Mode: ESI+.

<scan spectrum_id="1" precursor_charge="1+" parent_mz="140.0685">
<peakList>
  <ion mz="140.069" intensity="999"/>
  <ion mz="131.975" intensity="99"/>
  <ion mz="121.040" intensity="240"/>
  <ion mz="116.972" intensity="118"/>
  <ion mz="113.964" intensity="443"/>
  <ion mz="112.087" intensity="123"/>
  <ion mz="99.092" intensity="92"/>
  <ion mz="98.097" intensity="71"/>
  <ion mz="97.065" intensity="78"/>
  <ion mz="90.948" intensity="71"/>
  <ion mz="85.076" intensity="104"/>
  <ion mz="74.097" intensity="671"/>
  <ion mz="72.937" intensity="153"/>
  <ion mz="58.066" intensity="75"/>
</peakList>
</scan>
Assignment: Best ion formula, uncertain: C5H11NNaO2+. The call may need more than this one scan. Some main peaks are unassigned, so the spectrum may be mixed. Retention 5.8 min.

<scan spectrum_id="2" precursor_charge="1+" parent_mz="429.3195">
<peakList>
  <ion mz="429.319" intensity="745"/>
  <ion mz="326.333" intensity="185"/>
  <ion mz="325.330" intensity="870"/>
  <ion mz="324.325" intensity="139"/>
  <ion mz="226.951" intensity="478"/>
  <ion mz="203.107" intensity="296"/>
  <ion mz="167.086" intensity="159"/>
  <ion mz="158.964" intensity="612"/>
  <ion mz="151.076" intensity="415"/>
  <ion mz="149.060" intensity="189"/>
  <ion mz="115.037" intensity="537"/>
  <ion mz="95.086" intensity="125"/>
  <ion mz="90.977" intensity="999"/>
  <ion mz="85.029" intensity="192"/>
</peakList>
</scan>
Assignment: Best ion formula, uncertain: C22H46NaO6+. This scan alone may not settle the call. Retention 5.8 min.

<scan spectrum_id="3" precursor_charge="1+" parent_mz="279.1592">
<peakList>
  <ion mz="219.175" intensity="21"/>
  <ion mz="219.057" intensity="17"/>
  <ion mz="150.027" intensity="78"/>
  <ion mz="149.024" intensity="999" label="C8H5O3+ (C8H18O lost)"/>
  <ion mz="109.101" intensity="22"/>
  <ion mz="95.086" intensity="50" label="C7H11+ (C9H12O4 lost)"/>
  <ion mz="90.977" intensity="34"/>
  <ion mz="89.060" intensity="22"/>
  <ion mz="82.945" intensity="22"/>
  <ion mz="81.070" intensity="29"/>
  <ion mz="80.948" intensity="43"/>
  <ion mz="67.055" intensity="22"/>
  <ion mz="64.978" intensity="18"/>
  <ion mz="57.070" intensity="134" label="C4H9+"/>
</peakList>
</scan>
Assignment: Tentatively Dibutyl phthalate, CCCCOC(=O)c1ccccc1C(=O)OCCCC or a related isomer (C16H22O4, [M+H]+). Confidence 0.66. Retention 5.8 min.
Candidates for C16H22O4 [M+H]+, with the chance of each: Dibutyl phthalate, CCCCOC(=O)c1ccccc1C(=O)OCCCC (0.66); Diisobutyl phthalate, CC(C)COC(=O)c1ccccc1C(=O)OCC(C)C (0.08); something else (0.26)

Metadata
Sample origin: Homo sapiens
Mass spectrometer: Q Exactive
Study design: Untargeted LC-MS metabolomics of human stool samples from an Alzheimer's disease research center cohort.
Material: stool
Title: U19 Stanford ADRC Samples
